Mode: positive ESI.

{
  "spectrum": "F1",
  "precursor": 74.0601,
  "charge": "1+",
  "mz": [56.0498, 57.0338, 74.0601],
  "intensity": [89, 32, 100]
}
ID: Likely formula C3H7NO ([M+H]+, ion C3H8NO+). (p = 0.92). Retention time: 0.5 min.
Assigned peaks: 74.0601 precursor | 57.0338 C3H5O+ (loss of NH3) | 56.0498 C3H6N+ (loss of H2O)
Ranked candidates for C3H7NO [M+H]+: 32% Aminoacetone, CC(=O)CN | 68% none of these

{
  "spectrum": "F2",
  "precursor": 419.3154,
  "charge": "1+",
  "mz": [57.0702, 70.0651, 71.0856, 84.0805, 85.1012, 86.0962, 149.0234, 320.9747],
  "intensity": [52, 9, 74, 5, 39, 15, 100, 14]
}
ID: By mass alone: 86.0962 C5H12N+, 85.1012 C6H13+, 71.0856 C5H11+, 70.0651 C4H8N+, 57.0702 C4H9+. No formula scored well. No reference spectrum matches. Retention time: 0.5 min.

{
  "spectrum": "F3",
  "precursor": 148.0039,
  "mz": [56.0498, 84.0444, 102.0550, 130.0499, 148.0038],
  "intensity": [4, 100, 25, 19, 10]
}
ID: Composition C2H7NNaO3S+; not identified further. This ion alone may not settle the call. Much of the strong signal is not assigned to this ion. Retention time: 0.5 min.

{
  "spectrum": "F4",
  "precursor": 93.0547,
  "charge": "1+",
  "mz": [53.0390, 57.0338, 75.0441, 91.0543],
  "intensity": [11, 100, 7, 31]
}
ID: [M+H]+ of C3H8O3, probably Glycerol, OCC(O)CO. (p = 0.70). Retention time: 0.4 min.
Assigned peaks: 75.0441 C3H7O2+ (loss of H2O) | 57.0338 C3H5O+ (loss of 2 H2O)
Ranked candidates for C3H8O3 [M+H]+: 70% Glycerol, OCC(O)CO | 30% none of these

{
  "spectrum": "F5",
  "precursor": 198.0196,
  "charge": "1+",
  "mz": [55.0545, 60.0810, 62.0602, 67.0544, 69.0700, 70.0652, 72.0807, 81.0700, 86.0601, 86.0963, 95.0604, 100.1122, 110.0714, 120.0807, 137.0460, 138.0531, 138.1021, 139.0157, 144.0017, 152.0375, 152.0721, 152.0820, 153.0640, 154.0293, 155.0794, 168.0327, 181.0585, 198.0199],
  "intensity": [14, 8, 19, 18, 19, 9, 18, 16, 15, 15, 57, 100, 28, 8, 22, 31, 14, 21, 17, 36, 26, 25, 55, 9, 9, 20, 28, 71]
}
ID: Composition C6H9NNaO3S+; not identified further. This ion alone may not settle the call. Retention time: 0.4 min.

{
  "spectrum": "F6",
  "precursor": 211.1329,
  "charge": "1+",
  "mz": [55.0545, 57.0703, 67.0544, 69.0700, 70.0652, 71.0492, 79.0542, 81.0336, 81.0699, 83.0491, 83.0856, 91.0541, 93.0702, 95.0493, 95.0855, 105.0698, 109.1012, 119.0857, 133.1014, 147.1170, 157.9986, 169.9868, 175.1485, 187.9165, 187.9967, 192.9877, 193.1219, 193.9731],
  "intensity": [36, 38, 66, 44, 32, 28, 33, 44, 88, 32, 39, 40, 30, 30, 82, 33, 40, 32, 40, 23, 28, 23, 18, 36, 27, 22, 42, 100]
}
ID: Neutral losses: H2O to 193.1219, CH2O2 + H2O to 147.1170. By mass alone: 147.1170 C11H15+, 133.1014 C10H13+, 119.0857 C9H11+, 109.1012 C8H13+, 105.0698 C8H9+, 95.0855 C7H11+, 95.0493 C6H7O+, 93.0702 C7H9+, 91.0541 C7H7+, 83.0856 C6H11+, 83.0491 C5H7O+, 81.0699 C6H9+, 81.0336 C5H5O+, 79.0542 C6H7+, 71.0492 C4H7O+, 69.0700 C5H9+, 67.0544 C5H7+, 57.0703 C4H9+, 55.0545 C4H7+. No formula scored well. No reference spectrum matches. Retention time: 0.6 min.

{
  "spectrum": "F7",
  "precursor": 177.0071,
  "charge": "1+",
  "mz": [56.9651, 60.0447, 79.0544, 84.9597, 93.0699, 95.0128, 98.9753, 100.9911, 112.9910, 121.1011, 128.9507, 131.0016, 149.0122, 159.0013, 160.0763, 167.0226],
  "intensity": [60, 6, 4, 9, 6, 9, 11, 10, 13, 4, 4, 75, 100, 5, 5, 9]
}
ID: Probably not a sample metabolite as such: calcium adduct ion, CaC4H9O5+. (p = 0.95). Retention time: 0.6 min.

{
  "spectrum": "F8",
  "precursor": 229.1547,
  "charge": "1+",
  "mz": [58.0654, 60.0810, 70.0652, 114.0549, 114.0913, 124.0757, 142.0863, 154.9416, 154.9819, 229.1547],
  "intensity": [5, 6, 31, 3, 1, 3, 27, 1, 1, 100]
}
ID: Tentatively Tmap, CC(C(=O)N1CCCC1C(=O)[O-])[N+](C)(C)C (C11H21N2O3, [M]+). Likely class: Carboxylic acids and derivatives. (p = 0.69). Retention time: 0.5 min.
Assigned peaks: 229.1547 precursor | 142.0863 C7H12NO2+ (loss of C4H9NO) | 124.0757 C7H10NO+ | 114.0913 C6H12NO+ | 114.0549 C5H8NO2+ | 70.0652 C4H8N+ | 60.0810 C3H10N+ | 58.0654 C3H8N+
Ranked candidates for C11H20N2O3 [M]+: 69% Tmap, CC(C(=O)N1CCCC1C(=O)[O-])[N+](C)(C)C | 31% none of these

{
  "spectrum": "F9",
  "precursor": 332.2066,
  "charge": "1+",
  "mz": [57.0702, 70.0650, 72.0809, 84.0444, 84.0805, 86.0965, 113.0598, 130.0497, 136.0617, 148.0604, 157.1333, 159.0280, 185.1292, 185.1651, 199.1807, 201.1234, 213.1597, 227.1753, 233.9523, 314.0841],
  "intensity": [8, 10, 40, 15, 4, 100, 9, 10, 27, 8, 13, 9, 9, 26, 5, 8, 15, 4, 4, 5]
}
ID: Ion formula probably C16H30NO6+. A better scan would help confirm this. (p = 0.69). Retention time: 0.6 min.
Assigned peaks: 159.0280 C6H7O5+ | 148.0604 C5H10NO4+ | 130.0497 C5H8NO3+ | 113.0598 C6H9O2+ | 86.0965 C5H12N+ | 84.0805 C5H10N+ | 84.0444 C4H6NO+ | 72.0809 C4H10N+ | 70.0650 C4H8N+ | 57.0702 C4H9+

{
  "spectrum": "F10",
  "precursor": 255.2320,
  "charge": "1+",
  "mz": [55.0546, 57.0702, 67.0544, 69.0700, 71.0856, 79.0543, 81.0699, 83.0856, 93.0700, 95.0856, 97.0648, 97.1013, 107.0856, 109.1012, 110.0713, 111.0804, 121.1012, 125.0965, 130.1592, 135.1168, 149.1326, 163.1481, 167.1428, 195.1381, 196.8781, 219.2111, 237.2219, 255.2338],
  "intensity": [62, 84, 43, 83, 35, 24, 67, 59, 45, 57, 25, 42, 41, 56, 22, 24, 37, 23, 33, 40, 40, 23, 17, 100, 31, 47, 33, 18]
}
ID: Composition C16H31O2+; not identified further. (p = 1.00). Retention time: 0.5 min.
Assigned peaks: 255.2338 precursor | 237.2219 C16H29O+ (loss of H2O) | 219.2111 C16H27+ (loss of 2 H2O) | 167.1428 C11H19O+ (loss of C5H12O) | 135.1168 C10H15+ | 125.0965 C8H13O+ | 121.1012 C9H13+ | 111.0804 C7H11O+ | 109.1012 C8H13+ | 107.0856 C8H11+ | 97.1013 C7H13+ | 97.0648 C6H9O+ | 95.0856 C7H11+ | 93.0700 C7H9+ | 83.0856 C6H11+ | 81.0699 C6H9+ | 79.0543 C6H7+ | 71.0856 C5H11+ | 69.0700 C5H9+ | 67.0544 C5H7+ | 57.0702 C4H9+ | 55.0546 C4H7+

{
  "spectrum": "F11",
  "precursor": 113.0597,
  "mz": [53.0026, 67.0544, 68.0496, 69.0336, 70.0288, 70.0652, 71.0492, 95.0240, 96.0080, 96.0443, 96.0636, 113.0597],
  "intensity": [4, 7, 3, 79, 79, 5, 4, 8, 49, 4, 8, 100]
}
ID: Composition C6H9O2+; not identified further. Retention time: 0.5 min.

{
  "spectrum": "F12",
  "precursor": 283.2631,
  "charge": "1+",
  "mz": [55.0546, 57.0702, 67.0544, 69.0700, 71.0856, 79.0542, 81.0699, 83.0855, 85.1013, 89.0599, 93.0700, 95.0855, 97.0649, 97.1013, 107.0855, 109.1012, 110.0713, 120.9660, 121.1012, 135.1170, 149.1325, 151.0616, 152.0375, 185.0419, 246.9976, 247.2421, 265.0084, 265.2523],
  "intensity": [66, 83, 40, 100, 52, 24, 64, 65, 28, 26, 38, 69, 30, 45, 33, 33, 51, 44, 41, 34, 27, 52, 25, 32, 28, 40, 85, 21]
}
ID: Neutral losses: H2O to 265.2523, 2 H2O to 247.2421. By mass alone: 109.1012 C8H13+, 97.1013 C7H13+, 97.0649 C6H9O+, 95.0855 C7H11+, 89.0599 C4H9O2+, 85.1013 C6H13+, 83.0855 C6H11+, 81.0699 C6H9+, 79.0542 C6H7+, 71.0856 C5H11+, 69.0700 C5H9+, 67.0544 C5H7+, 57.0702 C4H9+, 55.0546 C4H7+. No formula scored well. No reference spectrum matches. Retention time: 0.6 min.

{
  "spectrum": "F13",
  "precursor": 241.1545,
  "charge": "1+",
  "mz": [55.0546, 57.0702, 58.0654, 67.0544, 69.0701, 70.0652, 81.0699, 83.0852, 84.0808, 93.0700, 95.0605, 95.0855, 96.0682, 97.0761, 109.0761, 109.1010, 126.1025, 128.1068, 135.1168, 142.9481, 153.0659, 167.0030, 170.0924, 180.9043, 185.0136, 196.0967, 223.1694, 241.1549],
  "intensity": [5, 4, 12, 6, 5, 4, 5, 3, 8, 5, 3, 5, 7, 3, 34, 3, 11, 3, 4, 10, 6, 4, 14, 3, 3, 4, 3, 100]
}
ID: Ion formula probably C12H21N2O3+. A better scan would help confirm this. (p = 0.69). Retention time: 0.5 min.
Assigned peaks: 241.1549 precursor | 196.0967 C10H14NO3+ (loss of C2H7N) | 153.0659 C7H9N2O2+ (loss of C5H12O) | 135.1168 C10H15+ | 109.1010 C8H13+ | 109.0761 C6H9N2+ | 97.0761 C5H9N2+ | 95.0855 C7H11+ | 95.0605 C5H7N2+ | 93.0700 C7H9+ | 84.0808 C5H10N+ | 83.0852 C6H11+ | 81.0699 C6H9+ | 70.0652 C4H8N+ | 69.0701 C5H9+ | 67.0544 C5H7+ | 58.0654 C3H8N+ | 57.0702 C4H9+ | 55.0546 C4H7+
Ranked candidates for C12H17NO3 [M+NH4]+: 27% Ethamivan, CCN(CC)C(=O)c1ccc(O)c(OC)c1 | 73% none of these

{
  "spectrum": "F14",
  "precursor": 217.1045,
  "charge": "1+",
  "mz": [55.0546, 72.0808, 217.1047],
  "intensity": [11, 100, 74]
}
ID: Ion formula probably C8H18NaO5+. A better scan would help confirm this. Much of the strong signal is not assigned to this ion. Retention time: 0.5 min.

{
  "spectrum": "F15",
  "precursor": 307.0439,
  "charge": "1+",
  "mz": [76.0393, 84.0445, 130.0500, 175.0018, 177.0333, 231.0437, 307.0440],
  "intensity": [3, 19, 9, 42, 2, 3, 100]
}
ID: Neutral losses: C5H8O4 to 175.0018. By mass alone: 130.0500 C5H8NO3+, 84.0445 C4H6NO+, 76.0393 C2H6NO2+. Formula candidates: C8H12N4O7P+ 0.22. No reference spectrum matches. Retention time: 0.4 min.

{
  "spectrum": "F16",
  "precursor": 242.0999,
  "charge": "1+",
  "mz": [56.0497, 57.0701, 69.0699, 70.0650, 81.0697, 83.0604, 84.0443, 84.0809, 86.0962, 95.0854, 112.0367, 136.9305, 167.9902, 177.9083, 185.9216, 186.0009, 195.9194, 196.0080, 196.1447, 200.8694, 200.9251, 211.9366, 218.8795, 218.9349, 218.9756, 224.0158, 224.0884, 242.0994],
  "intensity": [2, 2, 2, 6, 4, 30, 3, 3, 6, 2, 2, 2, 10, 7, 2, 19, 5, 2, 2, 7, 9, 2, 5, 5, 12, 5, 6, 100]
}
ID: Composition C9H17NNaO5+; not identified further. Retention time: 0.6 min.

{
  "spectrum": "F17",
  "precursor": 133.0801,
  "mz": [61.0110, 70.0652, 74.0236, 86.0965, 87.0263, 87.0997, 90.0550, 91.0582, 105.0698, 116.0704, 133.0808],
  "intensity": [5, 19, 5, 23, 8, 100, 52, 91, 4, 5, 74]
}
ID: Composition C4H10N3O2+; not identified further. The selected precursor is its M+1 isotope peak. Retention time: 0.5 min.

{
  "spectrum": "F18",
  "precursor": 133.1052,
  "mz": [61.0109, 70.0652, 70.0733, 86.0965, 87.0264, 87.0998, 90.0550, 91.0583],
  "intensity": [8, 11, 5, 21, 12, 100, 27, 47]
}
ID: Composition C6H14NO2+; not identified further. The selected precursor is its M+1 isotope peak. Retention time: 0.4 min.

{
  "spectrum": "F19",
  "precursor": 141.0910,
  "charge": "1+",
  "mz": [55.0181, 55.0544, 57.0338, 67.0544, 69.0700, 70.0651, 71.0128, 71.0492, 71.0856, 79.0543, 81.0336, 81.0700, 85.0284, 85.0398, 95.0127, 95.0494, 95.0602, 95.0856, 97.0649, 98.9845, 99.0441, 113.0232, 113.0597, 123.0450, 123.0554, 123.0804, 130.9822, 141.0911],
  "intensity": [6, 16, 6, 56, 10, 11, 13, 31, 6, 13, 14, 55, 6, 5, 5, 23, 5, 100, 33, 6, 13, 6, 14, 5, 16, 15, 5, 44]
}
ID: Neutral losses: H2O to 123.0804, CH2O2 to 95.0856, C2H6O to 95.0494, C2H4O2 to 81.0700. By mass alone: 123.0804 C8H11O+, 113.0597 C6H9O2+, 99.0441 C5H7O2+, 97.0649 C6H9O+, 95.0856 C7H11+, 95.0494 C6H7O+, 85.0398 C3H5N2O+, 85.0284 C4H5O2+, 81.0700 C6H9+, 81.0336 C5H5O+, 79.0543 C6H7+, 71.0856 C5H11+, 71.0492 C4H7O+, 71.0128 C3H3O2+, 70.0651 C4H8N+, 69.0700 C5H9+, 67.0544 C5H7+, 57.0338 C3H5O+, 55.0544 C4H7+, 55.0181 C3H3O+. No formula scored well. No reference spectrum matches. Retention time: 0.6 min.

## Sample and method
Sample origin: Mus musculus
Instrument: Q Exactive
Preparation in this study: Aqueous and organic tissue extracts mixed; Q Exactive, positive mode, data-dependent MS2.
Study design: Mouse oesophagus tissue extracts from a Chagas disease model, comparing infected and uninfected animals collected at 12 and 89 days.
Sample metadata: method: Q Exactive, positive mode, ddMS2; material: oesophagus tissue; extract: aqueous and organic extracts mixed
Data set: Mice GIMap Oesophagus Positive
